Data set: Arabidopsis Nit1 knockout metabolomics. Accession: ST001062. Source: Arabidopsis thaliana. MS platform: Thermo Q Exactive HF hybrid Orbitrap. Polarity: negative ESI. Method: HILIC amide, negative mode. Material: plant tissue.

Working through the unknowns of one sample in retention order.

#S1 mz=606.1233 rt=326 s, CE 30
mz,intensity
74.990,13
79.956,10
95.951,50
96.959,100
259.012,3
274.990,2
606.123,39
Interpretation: Reads as inorganic or metal-containing ion. (p = 0.80)

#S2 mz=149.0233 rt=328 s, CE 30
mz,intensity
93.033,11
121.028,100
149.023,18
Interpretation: Ion formula probably C8H5O3-. (p = 0.90).
Peak formulas, by exact mass: 93.033 C6H5O- | 121.028 C7H5O2- | 149.023 C8H5O3- (precursor)

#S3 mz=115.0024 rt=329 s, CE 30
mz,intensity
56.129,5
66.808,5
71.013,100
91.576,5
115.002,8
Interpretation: Ion C4H3O4-, likely [M-H]- of C4H4O4; structure open. This scan alone may not settle the call. (p = 0.91).
Peak formulas, by exact mass: 71.013 C3H3O2- | 115.002 C4H3O4- (precursor)
Ranked candidates for C4H4O4 [M-H]-: 0.15 Fumaric acid, O=C(O)C=CC(=O)O | 0.09 5,5-dihydroxyfuran-2-one, O=C1C=CC(O)(O)O1 | 0.07 2-formyl-3-hydroxyprop-2-enoic acid, O=CC(=CO)C(=O)O | 0.06 3-hydroxy-4-oxobut-2-enoic acid, O=CC(O)=CC(=O)O | 0.63 none of these

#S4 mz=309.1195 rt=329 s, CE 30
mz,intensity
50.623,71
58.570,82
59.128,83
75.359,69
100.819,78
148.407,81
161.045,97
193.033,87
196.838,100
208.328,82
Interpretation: Ion formula probably C12H21O9-. This scan alone may not settle the call. Some main peaks are unassigned, so the spectrum may be mixed.

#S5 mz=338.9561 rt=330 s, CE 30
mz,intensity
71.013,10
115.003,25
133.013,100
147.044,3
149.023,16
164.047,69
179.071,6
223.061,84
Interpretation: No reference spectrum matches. No confident formula.

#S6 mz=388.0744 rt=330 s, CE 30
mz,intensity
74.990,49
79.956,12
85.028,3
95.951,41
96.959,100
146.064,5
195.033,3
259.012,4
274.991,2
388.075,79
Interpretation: Tentatively CC(C)CCC(=NOS(=O)(=O)O)SC1OC(CO)C(O)C(O)C1O or a related isomer (C12H23NO9S2, [M-H]-). Likely class: Organooxygen compounds. (p = 0.52).
Peak formulas, by exact mass: 74.990 C2H3OS- | 96.959 HO4S- | 146.064 C6H12NOS- | 259.012 C6H11O9S- | 388.075 C12H22NO9S2- (precursor)
Ranked candidates for C12H23NO9S2 [M-H]-: 0.13 n-Pentyl glucosinolate, CCCCCC(=NOS(=O)(=O)O)SC1OC(CO)C(O)C(O)C1O | 0.07 CC(C)CCC(=NOS(=O)(=O)O)SC1OC(CO)C(O)C(O)C1O | 0.06 2-Methylbutyl glucosinolate, CCC(C)CC(=NOS(=O)(=O)O)SC1OC(CO)C(O)C(O)C1O | 0.04 CCC(CC)C(=NOS(=O)(=O)O)SC1OC(CO)C(O)C(O)C1O | 0.70 none of these

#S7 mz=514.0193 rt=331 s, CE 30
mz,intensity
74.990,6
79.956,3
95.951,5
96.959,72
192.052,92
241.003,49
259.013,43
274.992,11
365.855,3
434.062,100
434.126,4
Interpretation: Ion formula probably C16H20NO12S3-. Another ion of the same compound would help confirm this. (p = 0.53).
Peak formulas, by exact mass: 74.990 C2H3OS- | 96.959 HO4S-

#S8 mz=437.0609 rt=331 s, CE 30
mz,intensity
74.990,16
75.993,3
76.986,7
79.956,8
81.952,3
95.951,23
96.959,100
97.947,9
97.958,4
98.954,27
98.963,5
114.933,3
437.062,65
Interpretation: Reads as inorganic or metal-containing ion. (p = 0.80)

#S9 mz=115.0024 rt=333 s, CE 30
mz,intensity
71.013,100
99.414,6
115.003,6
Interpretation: Ion C4H3O4-, likely [M-H]- of C4H4O4; structure open. This scan alone may not settle the call. (p = 0.76).
Peak formulas, by exact mass: 71.013 C3H3O2- | 115.003 C4H3O4- (precursor)
Ranked candidates for C4H4O4 [M-H]-: 0.38 Fumaric acid, O=C(O)C=CC(=O)O | 0.04 2-methyl-3-oxooxirane-2-carboxylic acid, CC1(C(=O)O)OC1=O | 0.58 none of these

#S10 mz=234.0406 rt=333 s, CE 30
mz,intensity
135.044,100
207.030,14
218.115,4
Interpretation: Ion formula probably C11H8NO5-. (p = 0.61).
Peak formulas, by exact mass: 135.044 C8H7O2- | 207.030 C10H7O5-

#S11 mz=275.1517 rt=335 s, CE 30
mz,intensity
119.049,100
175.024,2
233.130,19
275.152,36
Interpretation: [M-H]- of C14H20N4O2, probably Coumaroyl agmatine, NC(N)=NCCCCNC(=O)C=Cc1ccc(O)cc1. Likely class: Cinnamic acids and derivatives. (p = 0.76).
Peak formulas, by exact mass: 119.049 C8H7O- (*C=Cc1ccc(O)cc1) | 233.130 C13H17N2O2- | 275.152 C14H19N4O2- (precursor)
Ranked candidates for C14H20N4O2 [M-H]-: 0.76 Coumaroyl agmatine, NC(N)=NCCCCNC(=O)C=Cc1ccc(O)cc1 | 0.24 none of these

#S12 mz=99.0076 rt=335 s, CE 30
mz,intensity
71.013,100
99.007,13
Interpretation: The ion is C4H3O3-. This scan alone may not settle the call. (p = 0.98).
Peak formulas, by exact mass: 71.013 C3H3O2- | 99.007 C4H3O3- (precursor)

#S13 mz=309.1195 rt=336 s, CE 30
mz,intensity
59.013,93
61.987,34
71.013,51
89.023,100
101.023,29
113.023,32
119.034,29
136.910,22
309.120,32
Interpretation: Ion formula probably C12H21O9-. This scan alone may not settle the call. (p = 0.88).
Peak formulas, by exact mass: 59.013 C2H3O2- | 71.013 C3H3O2- | 89.023 C3H5O3- | 101.023 C4H5O3- | 113.023 C5H5O3- | 119.034 C4H7O4-

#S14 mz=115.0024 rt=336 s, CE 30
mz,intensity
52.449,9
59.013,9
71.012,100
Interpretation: Ion C4H3O4-, likely [M-H]- of C4H4O4; structure open. This scan alone may not settle the call. (p = 0.76).
Peak formulas, by exact mass: 59.013 C2H3O2- | 71.012 C3H3O2-
Ranked candidates for C4H4O4 [M-H]-: 0.38 Fumaric acid, O=C(O)C=CC(=O)O | 0.04 2-methyl-3-oxooxirane-2-carboxylic acid, CC1(C(=O)O)OC1=O | 0.58 none of these

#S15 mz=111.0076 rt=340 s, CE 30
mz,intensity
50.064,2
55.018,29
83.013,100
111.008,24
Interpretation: Ion C5H3O3-, likely [M-H]- of C5H4O3; structure open. (p = 0.77).
Peak formulas, by exact mass: 55.018 C3H3O- | 83.013 C4H3O2- | 111.008 C5H3O3- (precursor)
Ranked candidates for C5H4O3 [M-H]-: 0.16 3-hydroxy-2H-pyran-2-one, O=c1occcc1O | 0.03 3-Hydroxy-4H-pyran-4-one, O=c1ccocc1O | 0.81 none of these

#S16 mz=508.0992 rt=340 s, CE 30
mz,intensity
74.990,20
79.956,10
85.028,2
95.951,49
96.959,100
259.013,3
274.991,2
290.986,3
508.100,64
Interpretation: [M-H]- of C16H31NO11S3; probably (Methylsulfonyl)octyl glucosinolate, CS(=O)(=O)CCCCCCCCC(=NOS(=O)(=O)O)SC1OC(CO)C(O)C(O)C1O or a near isomer. Likely class: Organooxygen compounds. (p = 0.82).
Peak formulas, by exact mass: 74.990 C2H3OS- | 96.959 HO4S- | 508.100 C16H30NO11S3- (precursor)
Ranked candidates for C16H31NO11S3 [M-H]-: 0.22 (Methylsulfonyl)octyl glucosinolate, CS(=O)(=O)CCCCCCCCC(=NOS(=O)(=O)O)SC1OC(CO)C(O)C(O)C1O | 0.78 none of these

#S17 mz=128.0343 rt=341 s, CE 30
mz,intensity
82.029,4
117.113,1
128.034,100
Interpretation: The ion is C5H6NO3-. This scan alone may not settle the call. (p = 0.90).
Peak formulas, by exact mass: 82.029 C4H4NO- | 128.034 C5H6NO3- (precursor)

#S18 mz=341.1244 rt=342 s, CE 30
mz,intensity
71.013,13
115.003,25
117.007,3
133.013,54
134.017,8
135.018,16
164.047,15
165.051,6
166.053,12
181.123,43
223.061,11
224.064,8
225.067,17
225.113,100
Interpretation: Ion formula probably C16H21O8-. (p = 0.82).
Peak formulas, by exact mass: 71.013 C3H3O2- | 115.003 C4H3O4- | 133.013 C4H5O5- | 181.123 C11H17O2- | 223.061 C11H11O5- | 225.113 C12H17O4-

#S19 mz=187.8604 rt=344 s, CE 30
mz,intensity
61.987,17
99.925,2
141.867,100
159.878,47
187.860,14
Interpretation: Reads as inorganic or metal-containing ion. (p = 0.80)

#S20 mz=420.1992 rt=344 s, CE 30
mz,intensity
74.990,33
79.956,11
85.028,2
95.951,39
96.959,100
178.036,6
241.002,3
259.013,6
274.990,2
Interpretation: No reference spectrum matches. Formula candidates: C18H34N3O4S2- (86% of fragment height). The spectrum may be mixed.

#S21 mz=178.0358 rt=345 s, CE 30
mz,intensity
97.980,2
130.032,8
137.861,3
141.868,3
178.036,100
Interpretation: Reads as inorganic or metal-containing ion. (p = 0.65)

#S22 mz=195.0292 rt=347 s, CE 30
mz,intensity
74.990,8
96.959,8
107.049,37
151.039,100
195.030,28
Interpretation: Ion formula probably C9H7O5-. (p = 0.58).
Peak formulas, by exact mass: 107.049 C7H7O- | 151.039 C8H7O3- | 195.030 C9H7O5- (precursor)

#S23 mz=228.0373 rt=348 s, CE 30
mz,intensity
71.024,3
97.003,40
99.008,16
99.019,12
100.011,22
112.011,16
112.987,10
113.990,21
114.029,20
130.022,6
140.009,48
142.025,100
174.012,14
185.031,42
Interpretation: Ion formula probably C6H6N5O5-. (p = 0.71).
Peak formulas, by exact mass: 97.003 C3HN2O2- | 99.019 C3H3N2O2- | 114.029 C3H4N3O2- | 140.009 C4H2N3O3- | 142.025 C4H4N3O3- | 185.031 C5H5N4O4-

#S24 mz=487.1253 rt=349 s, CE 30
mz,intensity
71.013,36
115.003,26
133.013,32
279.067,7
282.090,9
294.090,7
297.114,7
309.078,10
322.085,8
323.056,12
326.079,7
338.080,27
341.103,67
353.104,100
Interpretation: The ion is C24H23O11-.

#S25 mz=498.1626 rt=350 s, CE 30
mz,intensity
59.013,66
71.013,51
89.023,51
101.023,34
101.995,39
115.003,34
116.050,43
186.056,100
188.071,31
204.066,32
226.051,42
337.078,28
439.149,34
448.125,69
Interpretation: Ion C22H28NO12-, likely [M-H]- of C22H29NO12; structure open. (p = 0.84).
Peak formulas, by exact mass: 59.013 C2H3O2- | 71.013 C3H3O2- | 89.023 C3H5O3- | 101.023 C4H5O3- | 115.003 C4H3O4- | 116.050 C8H6N- | 186.056 C11H8NO2- | 188.071 C11H10NO2- | 204.066 C11H10NO3- | 226.051 C13H8NO3- | 448.125 C21H22NO10-
Ranked candidates for C22H29NO12 [M-H]-: 0.14 COn1cc(CC2(O)C(=O)OC(C(CO)OC3OC(CO)C(O)C(O)C3O)C2O)c2ccccc21 | 0.04 O=C1OC(C(OC2OC(CO)C(O)C(O)C2O)C(O)CO)C(O)C1(O)Cc1c[nH]c2ccccc12 (in silico) | 0.82 none of these

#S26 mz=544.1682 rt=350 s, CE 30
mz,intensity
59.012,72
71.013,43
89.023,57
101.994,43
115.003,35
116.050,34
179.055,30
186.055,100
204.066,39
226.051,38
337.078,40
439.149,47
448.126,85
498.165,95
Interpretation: Ion formula probably C23H30NO14-. (p = 0.56).
Peak formulas, by exact mass: 59.012 C2H3O2- | 71.013 C3H3O2- | 89.023 C3H5O3- | 115.003 C4H3O4- | 116.050 C8H6N- | 179.055 C6H11O6- | 186.055 C11H8NO2- | 204.066 C11H10NO3- | 226.051 C13H8NO3-

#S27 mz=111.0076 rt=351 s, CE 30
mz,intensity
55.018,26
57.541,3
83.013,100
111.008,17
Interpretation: Ion C5H3O3-, likely [M-H]- of C5H4O3; structure open. This scan alone may not settle the call. (p = 0.78).
Peak formulas, by exact mass: 55.018 C3H3O- | 83.013 C4H3O2- | 111.008 C5H3O3- (precursor)

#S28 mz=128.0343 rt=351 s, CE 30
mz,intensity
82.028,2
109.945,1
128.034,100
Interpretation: Ion formula probably C5H6NO3-. This scan alone may not settle the call. (p = 0.90).
Peak formulas, by exact mass: 82.028 C4H4NO- | 128.034 C5H6NO3- (precursor)

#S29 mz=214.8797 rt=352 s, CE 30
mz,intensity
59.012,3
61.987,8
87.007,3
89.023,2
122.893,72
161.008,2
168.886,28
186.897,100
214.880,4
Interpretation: Reads as inorganic or metal-containing ion. (p = 0.80)
